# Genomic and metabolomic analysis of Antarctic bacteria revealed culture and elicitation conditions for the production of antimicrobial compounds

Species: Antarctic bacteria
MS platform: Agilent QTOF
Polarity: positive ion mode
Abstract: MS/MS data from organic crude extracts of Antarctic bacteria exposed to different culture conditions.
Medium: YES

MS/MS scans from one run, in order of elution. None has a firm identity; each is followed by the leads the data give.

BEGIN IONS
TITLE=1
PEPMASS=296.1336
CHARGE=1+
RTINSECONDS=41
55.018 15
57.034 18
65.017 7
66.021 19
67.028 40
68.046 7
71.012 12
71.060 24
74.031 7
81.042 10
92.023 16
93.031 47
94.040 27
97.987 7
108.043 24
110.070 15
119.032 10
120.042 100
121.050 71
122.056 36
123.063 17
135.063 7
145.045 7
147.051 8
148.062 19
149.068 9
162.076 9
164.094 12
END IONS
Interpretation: [M+H]+ of C12H17N5O4, probably N6,N6-Dimethyladenosine, CN(C)c1ncnc2c1ncn2C1OC(CO)C(O)C1O. Estimated probability 0.75.
Ranked candidates for C12H17N5O4 [M+H]+: N6,N6-Dimethyladenosine, CN(C)c1ncnc2c1ncn2C1OC(CO)C(O)C1O 0.75; none of these 0.25
Peak formulas, by exact mass: 55.018 = C3H3O+; 57.034 = C3H5O+; 67.028 = C3H3N2+; 71.012 = C3H3O2+; 71.060 = C3H7N2+; 92.023 = C4H2N3+; 94.040 = C4H4N3+; 97.987 = C3NO3+ (loss of C9H18N4O); 108.043 = C6H6NO+ (loss of C6H12N4O3); 110.070 = C5H8N3+ (loss of C7H10N2O4); 148.062 = C6H6N5+ (loss of C6H12O4)

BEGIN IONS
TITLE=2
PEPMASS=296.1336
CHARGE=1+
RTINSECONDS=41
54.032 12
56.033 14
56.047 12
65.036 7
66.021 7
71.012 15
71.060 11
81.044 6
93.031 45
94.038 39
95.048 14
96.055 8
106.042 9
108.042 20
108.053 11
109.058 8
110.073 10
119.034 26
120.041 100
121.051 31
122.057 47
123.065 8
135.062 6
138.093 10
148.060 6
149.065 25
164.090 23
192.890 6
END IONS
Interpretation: [M+H]+ of C12H17N5O4, probably N6,N6-Dimethyladenosine, CN(C)c1ncnc2c1ncn2C1OC(CO)C(O)C1O. Estimated probability 0.74.
Ranked candidates for C12H17N5O4 [M+H]+: N6,N6-Dimethyladenosine, CN(C)c1ncnc2c1ncn2C1OC(CO)C(O)C1O 0.74; none of these 0.26
Peak formulas, by exact mass: 71.012 = C3H3O2+; 71.060 = C3H7N2+; 81.044 = C4H5N2+; 95.048 = C6H7O+; 96.055 = C4H6N3+; 121.051 = C5H5N4+ (loss of C7H13NO4)

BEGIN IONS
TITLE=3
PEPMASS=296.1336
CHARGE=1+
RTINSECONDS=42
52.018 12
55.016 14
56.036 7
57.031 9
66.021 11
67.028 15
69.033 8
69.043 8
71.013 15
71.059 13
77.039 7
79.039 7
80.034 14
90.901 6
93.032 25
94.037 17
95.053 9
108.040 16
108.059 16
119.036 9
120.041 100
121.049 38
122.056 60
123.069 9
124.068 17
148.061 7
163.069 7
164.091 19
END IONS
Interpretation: [M+H]+ of C12H17N5O4, probably N6,N6-Dimethyladenosine, CN(C)c1ncnc2c1ncn2C1OC(CO)C(O)C1O. Estimated probability 0.74.
Ranked candidates for C12H17N5O4 [M+H]+: N6,N6-Dimethyladenosine, CN(C)c1ncnc2c1ncn2C1OC(CO)C(O)C1O 0.74; none of these 0.26
Peak formulas, by exact mass: 52.018 = C3H2N+; 67.028 = C3H3N2+; 69.033 = C4H5O+; 69.043 = C3H5N2+; 71.013 = C3H3O2+; 71.059 = C3H7N2+; 77.039 = C6H5+; 79.039 = C2H7O3+; 80.034 = CH6NO3+

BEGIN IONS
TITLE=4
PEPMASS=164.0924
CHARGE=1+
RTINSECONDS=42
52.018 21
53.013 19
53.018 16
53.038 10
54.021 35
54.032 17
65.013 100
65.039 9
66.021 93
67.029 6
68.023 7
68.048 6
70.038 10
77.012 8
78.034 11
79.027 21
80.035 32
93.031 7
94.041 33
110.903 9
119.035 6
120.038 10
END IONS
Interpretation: [M+H]+ of C7H9N5, probably 6-dimethylaminopurine, CN(C)c1ncnc2nc[nH]c12. Estimated probability 0.84.
Ranked candidates for C7H9N5 [M+H]+: 6-dimethylaminopurine, CN(C)c1ncnc2nc[nH]c12 0.84; none of these 0.16
Peak formulas, by exact mass: 52.018 = C3H2N+ (loss of C4H8N4); 53.013 = C2HN2+ (loss of C5H9N3); 53.038 = C4H5+ (loss of C3H5N5); 54.032 = C3H4N+ (loss of C4H6N4); 65.013 = C3HN2+ (loss of C4H9N3); 67.029 = C3H3N2+ (loss of C4H7N3); 68.048 = C4H6N+ (loss of C3H4N4); 77.012 = C4HN2+ (loss of C3H9N3); 78.034 = C5H4N+ (loss of C2H6N4); 94.041 = C4H4N3+ (loss of C3H6N2); 119.035 = C5H3N4+ (loss of C2H7N)

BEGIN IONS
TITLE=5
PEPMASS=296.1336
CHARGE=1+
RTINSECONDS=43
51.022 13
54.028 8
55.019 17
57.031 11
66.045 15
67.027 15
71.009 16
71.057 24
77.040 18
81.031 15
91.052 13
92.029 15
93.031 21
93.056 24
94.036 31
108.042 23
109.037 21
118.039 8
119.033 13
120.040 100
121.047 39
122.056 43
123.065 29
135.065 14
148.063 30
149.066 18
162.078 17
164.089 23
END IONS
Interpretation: [M+H]+ of C12H17N5O4, probably N6,N6-Dimethyladenosine, CN(C)c1ncnc2c1ncn2C1OC(CO)C(O)C1O. Estimated probability 0.73.
Ranked candidates for C12H17N5O4 [M+H]+: N6,N6-Dimethyladenosine, CN(C)c1ncnc2c1ncn2C1OC(CO)C(O)C1O 0.73; none of these 0.27
Peak formulas, by exact mass: 51.022 = C4H3+; 55.019 = C3H3O+; 77.040 = C6H5+; 91.052 = C2H7N2O2+; 93.056 = C3H9O3+; 118.039 = C6H4N3+ (loss of C6H14N2O4); 119.033 = C4H7O4+ (loss of C8H11N5)

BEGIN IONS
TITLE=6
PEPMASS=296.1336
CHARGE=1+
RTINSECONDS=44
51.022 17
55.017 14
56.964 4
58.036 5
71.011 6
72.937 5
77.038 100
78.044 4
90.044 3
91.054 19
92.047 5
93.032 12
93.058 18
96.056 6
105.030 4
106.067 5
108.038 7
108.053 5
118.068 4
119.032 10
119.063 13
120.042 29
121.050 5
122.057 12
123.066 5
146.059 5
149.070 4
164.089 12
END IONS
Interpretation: [M+H]+ of C12H17N5O4, probably N6,N6-Dimethyladenosine, CN(C)c1ncnc2c1ncn2C1OC(CO)C(O)C1O. A better scan would help confirm this. Estimated probability 0.73.
Ranked candidates for C12H17N5O4 [M+H]+: N6,N6-Dimethyladenosine, CN(C)c1ncnc2c1ncn2C1OC(CO)C(O)C1O 0.73; none of these 0.27
Peak formulas, by exact mass: 51.022 = C4H3+; 55.017 = C3H3O+; 77.038 = C6H5+; 91.054 = C7H7+; 93.032 = C6H5O+; 96.056 = C4H6N3+; 123.066 = C5H7N4+ (loss of C7H11NO4); 146.059 = C9H8NO+ (loss of C3H10N4O3); 149.070 = C8H9N2O+ (loss of C4H9N3O3)

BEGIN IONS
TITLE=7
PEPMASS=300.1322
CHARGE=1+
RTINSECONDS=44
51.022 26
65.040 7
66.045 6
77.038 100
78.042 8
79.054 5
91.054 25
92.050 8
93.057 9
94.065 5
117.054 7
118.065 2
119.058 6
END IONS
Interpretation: Ion C16H18N3O3+, likely [M+H]+ of C16H17N3O3; structure open. Estimated probability 0.78.
Peak formulas, by exact mass: 51.022 = C4H3+; 65.040 = C5H5+; 77.038 = C6H5+; 79.054 = C6H7+; 91.054 = C7H7+; 92.050 = C6H6N+; 94.065 = C6H8N+; 117.054 = C5H9O3+ (loss of C11H9N3)

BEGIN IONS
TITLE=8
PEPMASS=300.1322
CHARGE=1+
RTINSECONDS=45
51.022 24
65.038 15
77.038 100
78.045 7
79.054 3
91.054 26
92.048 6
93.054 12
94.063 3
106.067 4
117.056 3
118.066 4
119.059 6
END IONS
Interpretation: Ion C16H18N3O3+, likely [M+H]+ of C16H17N3O3; structure open. Estimated probability 0.78.
Peak formulas, by exact mass: 51.022 = C4H3+; 65.038 = C5H5+; 77.038 = C6H5+; 91.054 = C7H7+; 92.048 = C6H6N+; 93.054 = C3H9O3+; 119.059 = C7H7N2+ (loss of C9H11NO3)

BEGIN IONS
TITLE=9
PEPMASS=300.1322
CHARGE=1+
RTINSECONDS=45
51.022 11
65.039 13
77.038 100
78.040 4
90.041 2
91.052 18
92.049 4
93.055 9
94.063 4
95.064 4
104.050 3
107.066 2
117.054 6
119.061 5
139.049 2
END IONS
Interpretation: Ion C16H18N3O3+, likely [M+H]+ of C16H17N3O3; structure open. Estimated probability 0.78.
Peak formulas, by exact mass: 51.022 = C4H3+; 65.039 = C5H5+; 77.038 = C6H5+; 92.049 = C6H6N+; 93.055 = C3H9O3+; 117.054 = C5H9O3+ (loss of C11H9N3); 119.061 = C7H7N2+ (loss of C9H11NO3)

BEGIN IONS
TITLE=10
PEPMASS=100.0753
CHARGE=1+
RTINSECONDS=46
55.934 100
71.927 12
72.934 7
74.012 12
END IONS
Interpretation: Best ion formula, uncertain: C5H10NO+. Some main peaks are unassigned, so the spectrum may be mixed.

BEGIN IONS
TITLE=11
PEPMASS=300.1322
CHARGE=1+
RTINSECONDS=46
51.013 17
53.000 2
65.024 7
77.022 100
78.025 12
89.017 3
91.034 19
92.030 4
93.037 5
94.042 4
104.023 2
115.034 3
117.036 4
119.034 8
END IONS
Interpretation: Ion C16H18N3O3+, likely [M+H]+ of C16H17N3O3; structure open. A better scan would help confirm this. Estimated probability 0.73.
Peak formulas, by exact mass: 65.024 = CH5O3+; 77.022 = C2H5O3+

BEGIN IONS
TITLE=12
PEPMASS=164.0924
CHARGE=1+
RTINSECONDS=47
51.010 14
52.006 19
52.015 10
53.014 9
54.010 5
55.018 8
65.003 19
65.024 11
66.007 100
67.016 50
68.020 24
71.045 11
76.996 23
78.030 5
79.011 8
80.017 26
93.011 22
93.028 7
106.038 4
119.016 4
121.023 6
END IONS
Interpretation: Ion C7H10N5+, likely [M+H]+ of C7H9N5; structure open. A better scan would help confirm this. Estimated probability 0.73.
Ranked candidates for C7H9N5 [M+H]+: 6-dimethylaminopurine, CN(C)c1ncnc2nc[nH]c12 0.10; N-ethyl-7H-purin-6-amine, CCNc1ncnc2nc[nH]c12 0.03; none of these 0.87
Peak formulas, by exact mass: 53.014 = C2HN2+ (loss of C5H9N3); 106.038 = C5H4N3+ (loss of C2H6N2)

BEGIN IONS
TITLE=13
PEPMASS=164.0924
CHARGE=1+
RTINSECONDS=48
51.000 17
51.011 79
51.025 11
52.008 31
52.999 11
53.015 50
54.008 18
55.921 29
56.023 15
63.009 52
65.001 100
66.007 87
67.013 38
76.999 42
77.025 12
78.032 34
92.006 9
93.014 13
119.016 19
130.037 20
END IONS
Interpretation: Best ion formula, uncertain: C7H10N5+. Some main peaks are unassigned, so the spectrum may be mixed.

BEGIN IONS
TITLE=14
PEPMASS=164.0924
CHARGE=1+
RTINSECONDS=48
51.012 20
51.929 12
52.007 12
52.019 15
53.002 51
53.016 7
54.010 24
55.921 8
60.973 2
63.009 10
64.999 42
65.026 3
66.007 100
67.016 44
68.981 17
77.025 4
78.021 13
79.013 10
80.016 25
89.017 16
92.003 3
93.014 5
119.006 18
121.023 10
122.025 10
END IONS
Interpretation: Ion C7H10N5+, likely [M+H]+ of C7H9N5; structure open. Some main peaks are unassigned, so the spectrum may be mixed.

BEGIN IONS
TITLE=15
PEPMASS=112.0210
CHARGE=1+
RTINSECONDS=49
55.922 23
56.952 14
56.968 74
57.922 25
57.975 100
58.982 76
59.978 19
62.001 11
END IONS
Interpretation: Likely inorganic or metal-containing ion. A better scan would help confirm this. Estimated probability 0.78.

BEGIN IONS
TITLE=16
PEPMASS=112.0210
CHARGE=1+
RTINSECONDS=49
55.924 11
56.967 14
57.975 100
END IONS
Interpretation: Likely inorganic or metal-containing ion. Estimated probability 0.80.

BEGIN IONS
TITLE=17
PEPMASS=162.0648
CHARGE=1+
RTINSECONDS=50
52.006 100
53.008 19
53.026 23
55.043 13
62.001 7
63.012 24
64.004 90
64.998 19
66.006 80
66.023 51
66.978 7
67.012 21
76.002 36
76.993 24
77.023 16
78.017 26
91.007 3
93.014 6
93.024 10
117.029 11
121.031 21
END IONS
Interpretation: Best ion formula, uncertain: C8H8N3O+. A better scan would help confirm this. Some main peaks are unassigned, so the spectrum may be mixed.

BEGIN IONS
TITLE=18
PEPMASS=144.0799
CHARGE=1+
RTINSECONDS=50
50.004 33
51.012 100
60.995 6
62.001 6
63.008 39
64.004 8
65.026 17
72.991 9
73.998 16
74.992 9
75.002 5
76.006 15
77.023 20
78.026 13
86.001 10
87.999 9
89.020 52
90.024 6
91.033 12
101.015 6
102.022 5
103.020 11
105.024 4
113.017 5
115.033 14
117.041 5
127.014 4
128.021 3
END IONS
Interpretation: Composition C10H10N+; not identified further. A better scan would help confirm this. Some main peaks are unassigned, so the spectrum may be mixed.

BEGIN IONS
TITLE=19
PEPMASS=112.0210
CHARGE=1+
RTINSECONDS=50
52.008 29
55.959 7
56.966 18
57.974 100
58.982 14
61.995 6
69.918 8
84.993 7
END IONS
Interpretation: Likely inorganic or metal-containing ion. A better scan would help confirm this. Estimated probability 0.78.
